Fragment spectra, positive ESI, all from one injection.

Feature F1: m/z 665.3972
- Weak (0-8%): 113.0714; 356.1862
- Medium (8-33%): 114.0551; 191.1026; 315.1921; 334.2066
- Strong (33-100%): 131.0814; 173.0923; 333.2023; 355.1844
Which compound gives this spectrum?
Possibly a dimer of the ion at 333.2023. By mass alone: 173.0923 C7H13N2O3+, 114.0551 C5H8NO2+. RT 5.6 min.

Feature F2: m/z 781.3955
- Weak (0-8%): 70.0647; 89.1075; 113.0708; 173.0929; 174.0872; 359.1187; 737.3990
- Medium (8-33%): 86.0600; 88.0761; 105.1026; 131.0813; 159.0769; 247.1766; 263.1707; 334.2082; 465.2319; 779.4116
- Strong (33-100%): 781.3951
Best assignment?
By mass alone: 174.0872 C6H12N3O3+, 159.0769 C6H11N2O3+, 113.0708 C5H9N2O+, 105.1026 C4H13N2O+, 89.1075 C4H13N2+, 88.0761 C4H10NO+, 86.0600 C4H8NO+, 70.0647 C4H8N+. RT 4.6 min.

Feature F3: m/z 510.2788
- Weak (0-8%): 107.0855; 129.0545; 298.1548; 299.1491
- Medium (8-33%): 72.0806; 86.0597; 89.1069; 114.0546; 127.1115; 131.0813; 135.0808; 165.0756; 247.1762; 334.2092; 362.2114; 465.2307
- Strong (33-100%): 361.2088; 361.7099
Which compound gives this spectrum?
By mass alone: 165.0756 C6H13O5+, 135.0808 C9H11O+, 129.0545 C6H9O3+, 127.1115 C8H15O+, 114.0546 C5H8NO2+, 89.1069 C4H13N2+, 86.0597 C4H8NO+, 72.0806 C4H10N+. RT 5.0 min.

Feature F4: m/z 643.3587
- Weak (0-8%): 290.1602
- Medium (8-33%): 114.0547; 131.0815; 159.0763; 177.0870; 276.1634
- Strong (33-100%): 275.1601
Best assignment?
By mass alone: 159.0763 C6H11N2O3+, 114.0547 C5H8NO2+. RT 5.0 min.

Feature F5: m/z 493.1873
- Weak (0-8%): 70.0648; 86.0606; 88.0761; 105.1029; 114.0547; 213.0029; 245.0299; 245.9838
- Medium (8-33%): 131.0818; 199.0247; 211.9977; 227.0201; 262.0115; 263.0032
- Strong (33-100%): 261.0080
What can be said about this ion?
By mass alone: 88.0761 C4H10NO+, 86.0606 C4H8NO+. RT 6.2 min.

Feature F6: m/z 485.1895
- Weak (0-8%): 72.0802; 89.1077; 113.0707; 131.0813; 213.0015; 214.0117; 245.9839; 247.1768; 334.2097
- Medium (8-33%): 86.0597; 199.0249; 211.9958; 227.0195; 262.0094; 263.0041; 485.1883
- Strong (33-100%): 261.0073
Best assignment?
By mass alone: 89.1077 C4H13N2+, 86.0597 C4H8NO+, 72.0802 C4H10N+. RT 5.3 min.

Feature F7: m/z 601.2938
- Weak (0-8%): 108.0415; 310.1252 [C13H21NNaO6+]; 314.1579
- Medium (8-33%): 152.0324 [C5H7NNaO3+]; 311.1578 [C13H24N2NaO5+]; 313.1454
- Strong (33-100%): 312.1423 [C13H23NNaO6+]
Annotation?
Likely formula C13H23NO6 ([2M+Na]+, ion C26H46N2NaO12+). This ion alone may not settle the call. RT 5.2 min.

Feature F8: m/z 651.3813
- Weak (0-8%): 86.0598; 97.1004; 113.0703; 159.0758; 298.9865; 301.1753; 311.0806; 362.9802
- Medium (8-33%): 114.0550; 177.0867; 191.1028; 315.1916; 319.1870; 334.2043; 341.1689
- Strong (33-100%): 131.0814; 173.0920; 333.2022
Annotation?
By mass alone: 173.0920 C7H13N2O3+, 114.0550 C5H8NO2+. RT 5.4 min.

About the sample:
Species: Burkholderia cenocepacia
Mass spectrometer: impact II
Genotype: hmgA mutant (pyomelanin-producing)
Method: positive mode, impact II
Strain: K56-2
Medium: M9 minimal medium
Project: 04142022 B.cenocepacia pigment specific metabolism
Accession: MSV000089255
